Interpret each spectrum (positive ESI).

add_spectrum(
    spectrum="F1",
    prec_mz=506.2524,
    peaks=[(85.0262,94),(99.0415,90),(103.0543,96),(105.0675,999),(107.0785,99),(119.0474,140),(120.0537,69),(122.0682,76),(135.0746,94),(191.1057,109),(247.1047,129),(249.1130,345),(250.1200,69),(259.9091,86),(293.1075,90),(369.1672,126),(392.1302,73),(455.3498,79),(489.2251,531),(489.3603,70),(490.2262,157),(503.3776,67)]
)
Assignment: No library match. Formula: undetermined. Neutral losses: NH3 to 489.2251. By mass alone: 103.0543 C8H7+. Retention 412 s.

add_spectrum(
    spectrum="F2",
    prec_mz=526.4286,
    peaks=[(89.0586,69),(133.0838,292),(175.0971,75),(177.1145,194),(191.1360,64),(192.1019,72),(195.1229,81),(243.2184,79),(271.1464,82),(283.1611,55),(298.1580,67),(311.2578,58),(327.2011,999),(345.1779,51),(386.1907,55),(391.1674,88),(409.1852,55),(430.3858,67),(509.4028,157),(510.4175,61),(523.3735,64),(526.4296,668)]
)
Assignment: Ion C27H60NO8+, likely [M+NH4]+ of C27H56O8; structure open. A better scan would help confirm this. Retention 408 s.
Possible structures for C27H56O8 [M+NH4]+ (probability): CCCCCCCCCCCCCOCCOCCOCCOCCOCCOCCOCCO (0.18); CC(C)CCCCCCCCCCOCCOCCOCCOCCOCCOCCOCCO (0.13); something else (0.69)
Fragment ions: 175.0971 = C8H15O4+; 192.1019 = C11H14NO2+; 195.1229 = C8H19O5+; 327.2011 = C14H31O8+; 430.3858 = C25H52NO4+; 509.4028 = C27H57O8+; 526.4296 = C27H60NO8+ (precursor)

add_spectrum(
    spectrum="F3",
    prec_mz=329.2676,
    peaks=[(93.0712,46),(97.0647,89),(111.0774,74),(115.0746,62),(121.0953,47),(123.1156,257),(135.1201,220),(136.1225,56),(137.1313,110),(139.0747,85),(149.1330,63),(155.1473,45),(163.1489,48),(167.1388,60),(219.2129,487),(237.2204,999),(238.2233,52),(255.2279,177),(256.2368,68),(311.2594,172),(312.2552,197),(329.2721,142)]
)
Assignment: Probably MG 16:1, C19H36O4, as [M+H]+. A better scan would help confirm this. Retention 404 s.
Fragment ions: 97.0647 = C6H9O+; 115.0746 = C6H11O2+; 123.1156 = C9H15+; 137.1313 = C10H17+; 139.0747 = C8H11O2+; 149.1330 = C11H17+; 163.1489 = C12H19+; 237.2204 = C16H29O+; 311.2594 = C19H35O3+; 329.2721 = C19H37O4+ (precursor)

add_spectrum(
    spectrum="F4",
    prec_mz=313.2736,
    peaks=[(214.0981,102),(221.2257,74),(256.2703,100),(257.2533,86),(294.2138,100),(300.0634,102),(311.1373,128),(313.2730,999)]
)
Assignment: Composition C19H37O3+; not identified further. A better scan would help confirm this. Retention 427 s.

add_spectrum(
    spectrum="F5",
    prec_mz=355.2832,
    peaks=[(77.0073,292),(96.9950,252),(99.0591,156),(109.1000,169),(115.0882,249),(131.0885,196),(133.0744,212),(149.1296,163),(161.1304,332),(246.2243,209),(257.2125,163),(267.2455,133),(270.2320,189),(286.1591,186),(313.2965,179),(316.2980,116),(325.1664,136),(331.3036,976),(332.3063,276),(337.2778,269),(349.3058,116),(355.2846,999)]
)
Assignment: Tentative composition C21H39O4+. Some main peaks are unassigned, so the spectrum may be mixed. Retention 412 s.

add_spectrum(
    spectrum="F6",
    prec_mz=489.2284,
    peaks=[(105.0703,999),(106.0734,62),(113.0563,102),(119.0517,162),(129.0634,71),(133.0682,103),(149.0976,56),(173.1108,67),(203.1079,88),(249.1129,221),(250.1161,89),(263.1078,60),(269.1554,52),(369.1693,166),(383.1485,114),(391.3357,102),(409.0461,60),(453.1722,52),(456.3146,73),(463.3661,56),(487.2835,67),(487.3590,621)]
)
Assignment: Tentative composition C30H33O6+. Another ion of the same compound would help confirm this. Retention 412 s.
Fragment ions: 105.0703 = C8H9+; 203.1079 = C13H15O2+; 249.1129 = C14H17O4+; 263.1078 = C18H15O2+; 269.1554 = C18H21O2+; 369.1693 = C22H25O5+; 383.1485 = C22H23O6+

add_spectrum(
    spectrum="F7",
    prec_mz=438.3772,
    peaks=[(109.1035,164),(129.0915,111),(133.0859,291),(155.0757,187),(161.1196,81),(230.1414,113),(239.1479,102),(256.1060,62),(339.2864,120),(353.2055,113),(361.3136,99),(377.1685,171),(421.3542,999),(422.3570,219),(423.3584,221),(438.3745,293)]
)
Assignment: Ion C23H52NO6+, likely [M+NH4]+ of C23H48O6; structure open. A better scan would help confirm this. Retention 416 s.
Possible structures for C23H48O6 [M+NH4]+ (probability): 2-[2-[2-[2-(2-tridecoxyethoxy)ethoxy]ethoxy]ethoxy]ethanol, CCCCCCCCCCCCCOCCOCCOCCOCCOCCO (0.10); CC(C)CCCCCCCCCCOCCOCCOCCOCCOCCO (0.03); something else (0.87)
Fragment ions: 129.0915 = C7H13O2+; 239.1479 = C10H23O6+; 339.2864 = C21H39O3+; 421.3542 = C23H49O6+; 438.3745 = C23H52NO6+ (precursor)

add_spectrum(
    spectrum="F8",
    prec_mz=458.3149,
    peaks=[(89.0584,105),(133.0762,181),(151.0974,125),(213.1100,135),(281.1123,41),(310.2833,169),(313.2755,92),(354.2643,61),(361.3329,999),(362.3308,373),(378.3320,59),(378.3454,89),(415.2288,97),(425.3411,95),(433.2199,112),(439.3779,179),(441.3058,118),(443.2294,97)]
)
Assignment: Tentative composition C21H48NO7S+. A better scan would help confirm this. Retention 426 s.

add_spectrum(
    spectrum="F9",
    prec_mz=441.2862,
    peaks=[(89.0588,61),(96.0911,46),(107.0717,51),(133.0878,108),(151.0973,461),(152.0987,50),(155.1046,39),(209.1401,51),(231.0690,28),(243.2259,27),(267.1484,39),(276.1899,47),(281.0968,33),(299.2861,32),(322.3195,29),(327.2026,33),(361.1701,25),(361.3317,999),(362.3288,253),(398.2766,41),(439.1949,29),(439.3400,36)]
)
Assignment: Tentatively 2-[2-(2-pentadecoxyethoxy)ethoxy]ethyl hydrogen sulfate, CCCCCCCCCCCCCCCOCCOCCOCCOS(=O)(=O)O or a related isomer (C21H44O7S, [M+H]+). A better scan would help confirm this. Retention 425 s.
Possible structures for C21H44O7S [M+H]+ (probability): 2-[2-(2-pentadecoxyethoxy)ethoxy]ethyl hydrogen sulfate, CCCCCCCCCCCCCCCOCCOCCOCCOS(=O)(=O)O (0.59); something else (0.41)
Fragment ions: 89.0588 = C4H9O2+; 151.0973 = C6H15O4+; 361.3317 = C21H45O4+

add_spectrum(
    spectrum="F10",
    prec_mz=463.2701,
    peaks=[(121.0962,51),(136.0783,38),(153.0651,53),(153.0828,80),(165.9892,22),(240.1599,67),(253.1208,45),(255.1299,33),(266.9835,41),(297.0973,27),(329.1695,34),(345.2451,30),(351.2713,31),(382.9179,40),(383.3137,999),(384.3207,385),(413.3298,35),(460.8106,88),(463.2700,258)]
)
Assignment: Tentative composition C21H44NaO7S+. A better scan would help confirm this. Retention 424 s.
Possible structures for C21H44O7S [M+Na]+ (probability): 2-[2-(2-pentadecoxyethoxy)ethoxy]ethyl hydrogen sulfate, CCCCCCCCCCCCCCCOCCOCCOCCOS(=O)(=O)O (0.29); something else (0.71)
Fragment ions: 383.3137 = C21H44NaO4+; 463.2700 = C21H44NaO7S+ (precursor)

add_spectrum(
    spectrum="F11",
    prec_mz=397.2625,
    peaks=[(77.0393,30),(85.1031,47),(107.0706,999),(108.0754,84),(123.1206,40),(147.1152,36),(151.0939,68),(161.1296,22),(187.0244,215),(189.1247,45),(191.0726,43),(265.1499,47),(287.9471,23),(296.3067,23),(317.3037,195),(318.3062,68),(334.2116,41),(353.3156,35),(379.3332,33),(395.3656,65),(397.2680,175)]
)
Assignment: Ion C19H41O6S+, likely [M+H]+ of C19H40O6S; structure open. Another ion of the same compound would help confirm this. Retention 420 s.
Fragment ions: 107.0706 = C4H11O3+; 191.0726 = C8H15O3S+; 317.3037 = C19H41O3+

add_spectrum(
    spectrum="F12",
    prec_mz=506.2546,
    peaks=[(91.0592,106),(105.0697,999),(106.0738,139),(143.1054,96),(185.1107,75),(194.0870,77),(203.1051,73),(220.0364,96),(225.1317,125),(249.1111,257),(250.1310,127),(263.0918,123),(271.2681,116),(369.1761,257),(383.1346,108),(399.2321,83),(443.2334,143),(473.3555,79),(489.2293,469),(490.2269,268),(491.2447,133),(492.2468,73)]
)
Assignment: Ion C30H36NO6+, likely [M+NH4]+ of C30H32O6; structure open. A better scan would help confirm this. Retention 413 s.
Possible structures for C30H32O6 [M+NH4]+ (probability): Cc1ccc(C2OCC(C3OC(c4ccc(C)cc4)OC4COC(c5ccc(C)cc5)OC43)O2)cc1 (0.18); something else (0.82)
Fragment ions: 105.0697 = C8H9+; 143.1054 = C8H15O2+; 203.1051 = C13H15O2+; 225.1317 = C9H21O6+; 249.1111 = C14H17O4+; 263.0918 = C14H15O5+; 383.1346 = C21H21NO6+•; 399.2321 = C28H31O2+; 489.2293 = C30H33O6+

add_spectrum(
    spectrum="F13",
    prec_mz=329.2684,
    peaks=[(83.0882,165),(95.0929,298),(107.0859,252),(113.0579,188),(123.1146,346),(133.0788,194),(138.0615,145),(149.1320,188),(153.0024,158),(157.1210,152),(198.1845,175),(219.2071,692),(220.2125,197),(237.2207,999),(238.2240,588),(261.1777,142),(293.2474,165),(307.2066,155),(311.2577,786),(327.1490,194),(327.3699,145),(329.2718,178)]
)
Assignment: Tentatively the lipid MG 16:1 (C19H36O4, [M+H]+). Some main peaks are unassigned, so the spectrum may be mixed. Retention 398 s.

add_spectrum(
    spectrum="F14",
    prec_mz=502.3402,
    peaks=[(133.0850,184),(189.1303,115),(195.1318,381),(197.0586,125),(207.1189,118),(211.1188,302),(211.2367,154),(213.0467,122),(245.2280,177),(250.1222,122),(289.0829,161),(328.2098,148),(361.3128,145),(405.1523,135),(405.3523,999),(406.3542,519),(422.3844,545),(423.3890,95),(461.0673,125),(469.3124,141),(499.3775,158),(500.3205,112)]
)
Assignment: Composition C23H52NO8S+; not identified further. A better scan would help confirm this. Retention 429 s.

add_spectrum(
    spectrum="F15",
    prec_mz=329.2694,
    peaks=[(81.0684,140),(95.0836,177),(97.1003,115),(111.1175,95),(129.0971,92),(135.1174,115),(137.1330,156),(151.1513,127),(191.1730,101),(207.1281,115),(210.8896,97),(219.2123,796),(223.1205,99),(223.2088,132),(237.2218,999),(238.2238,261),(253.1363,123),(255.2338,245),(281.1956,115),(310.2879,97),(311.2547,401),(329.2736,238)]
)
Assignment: Composition C19H37O4+; not identified further. A better scan would help confirm this. Retention 399 s.

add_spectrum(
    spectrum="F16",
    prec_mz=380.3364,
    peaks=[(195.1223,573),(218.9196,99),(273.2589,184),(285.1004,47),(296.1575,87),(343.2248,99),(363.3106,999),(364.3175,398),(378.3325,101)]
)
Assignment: [M+NH4]+ of C20H42O5; probably 3,6,9,12-Tetraoxatetracosan-1-ol, CCCCCCCCCCCCOCCOCCOCCOCCO or a near isomer. Retention 398 s.
Possible structures for C20H42O5 [M+NH4]+ (probability): 3,6,9,12-Tetraoxatetracosan-1-ol, CCCCCCCCCCCCOCCOCCOCCOCCO (0.76); something else (0.24)
Fragment ions: 195.1223 = C8H19O5+; 363.3106 = C20H43O5+

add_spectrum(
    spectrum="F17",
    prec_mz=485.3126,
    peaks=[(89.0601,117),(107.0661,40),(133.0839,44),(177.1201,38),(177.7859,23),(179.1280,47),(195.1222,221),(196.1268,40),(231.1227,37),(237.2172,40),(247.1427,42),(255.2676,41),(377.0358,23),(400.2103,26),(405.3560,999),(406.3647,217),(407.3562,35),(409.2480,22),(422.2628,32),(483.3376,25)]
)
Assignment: Tentatively CCCCCCCCCCCCCCCOCCOCCOCCOCCOS(=O)(=O)O or a related isomer (C23H48O8S, [M+H]+). Retention 431 s.
Possible structures for C23H48O8S [M+H]+ (probability): CCCCCCCCCCCCCCCOCCOCCOCCOCCOS(=O)(=O)O (0.50); something else (0.50)
Fragment ions: 89.0601 = C4H9O2+; 179.1280 = C8H19O4+; 195.1222 = C8H19O5+; 255.2676 = C17H35O+; 405.3560 = C23H49O5+

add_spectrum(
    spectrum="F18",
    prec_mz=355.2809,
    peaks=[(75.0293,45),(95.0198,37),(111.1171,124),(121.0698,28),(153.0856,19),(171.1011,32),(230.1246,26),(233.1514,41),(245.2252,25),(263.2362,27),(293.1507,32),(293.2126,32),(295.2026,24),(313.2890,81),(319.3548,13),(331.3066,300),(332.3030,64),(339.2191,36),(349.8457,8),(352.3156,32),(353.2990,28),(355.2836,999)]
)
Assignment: Tentative composition C21H39O4+. A better scan would help confirm this. Retention 417 s.

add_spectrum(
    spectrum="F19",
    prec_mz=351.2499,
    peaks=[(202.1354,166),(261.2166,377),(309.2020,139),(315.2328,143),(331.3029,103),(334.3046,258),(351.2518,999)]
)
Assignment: Composition C19H36NaO4+; not identified further. Another ion of the same compound would help confirm this. Retention 399 s.

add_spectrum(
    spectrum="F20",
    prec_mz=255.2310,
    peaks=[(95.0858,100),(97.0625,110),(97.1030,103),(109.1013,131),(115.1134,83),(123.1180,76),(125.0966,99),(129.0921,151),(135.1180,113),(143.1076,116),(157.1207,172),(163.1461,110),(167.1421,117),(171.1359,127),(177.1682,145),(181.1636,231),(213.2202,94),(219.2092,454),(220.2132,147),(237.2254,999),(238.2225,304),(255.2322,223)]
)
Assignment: Ion C16H31O2+, likely [M+H]+ of C16H30O2; structure open. Some main peaks are unassigned, so the spectrum may be mixed. Retention 424 s.

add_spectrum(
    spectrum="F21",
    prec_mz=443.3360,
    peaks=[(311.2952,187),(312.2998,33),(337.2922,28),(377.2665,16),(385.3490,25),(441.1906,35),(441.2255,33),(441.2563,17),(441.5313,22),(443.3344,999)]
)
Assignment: Tentative composition C25H47O6+. Retention 411 s.
Possible structures for C25H46O6 [M+H]+ (probability): 4-O-(1-hydroxy-5-oxoicosan-2-yl) 1-O-methyl butanedioate, CCCCCCCCCCCCCCCC(=O)CCC(CO)OC(=O)CCC(=O)OC (0.11); something else (0.89)
Fragment ions: 311.2952 = C20H39O2+; 377.2665 = C23H37O4+; 443.3344 = C25H47O6+ (precursor)

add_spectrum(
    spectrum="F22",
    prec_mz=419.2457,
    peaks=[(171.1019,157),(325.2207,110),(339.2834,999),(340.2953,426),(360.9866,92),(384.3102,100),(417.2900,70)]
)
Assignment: Tentative composition C19H40NaO6S+. A better scan would help confirm this. Some main peaks are unassigned, so the spectrum may be mixed. Retention 418 s.

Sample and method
Organism: Homo sapiens
MS platform: maXis
Preparation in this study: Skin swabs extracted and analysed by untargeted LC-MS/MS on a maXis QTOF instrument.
Clinical group: healthy
Material: skin swab
Study: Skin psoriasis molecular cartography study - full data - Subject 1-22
